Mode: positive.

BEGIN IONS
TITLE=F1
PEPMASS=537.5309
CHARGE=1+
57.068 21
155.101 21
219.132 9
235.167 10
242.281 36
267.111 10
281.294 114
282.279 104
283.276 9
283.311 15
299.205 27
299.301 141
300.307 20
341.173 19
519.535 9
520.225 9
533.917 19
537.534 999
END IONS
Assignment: Best ion formula, uncertain: C34H69N2O2+. Retention 2.6 min.

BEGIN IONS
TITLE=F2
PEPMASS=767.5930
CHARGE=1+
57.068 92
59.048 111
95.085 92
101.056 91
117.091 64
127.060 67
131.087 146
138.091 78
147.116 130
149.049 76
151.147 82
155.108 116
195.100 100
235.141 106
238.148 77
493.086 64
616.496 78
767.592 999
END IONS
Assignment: Best ion formula, uncertain: C45H84O7P+. Retention 3.0 min.

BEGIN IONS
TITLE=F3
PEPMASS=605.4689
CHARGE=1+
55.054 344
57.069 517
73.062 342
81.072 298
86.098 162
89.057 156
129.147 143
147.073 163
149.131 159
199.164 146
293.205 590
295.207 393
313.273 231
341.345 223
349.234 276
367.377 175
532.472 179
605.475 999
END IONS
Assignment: Small ions: 86.098 C5H12N+, 57.069 C4H9+, 55.054 C4H7+. No formula scored well. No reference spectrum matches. Retention 3.4 min.

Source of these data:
Species: Antarctic bacteria
Mass spectrometer: Agilent QTOF
Sample metadata: treatment: sodium nitroprusside (SNP)
Study: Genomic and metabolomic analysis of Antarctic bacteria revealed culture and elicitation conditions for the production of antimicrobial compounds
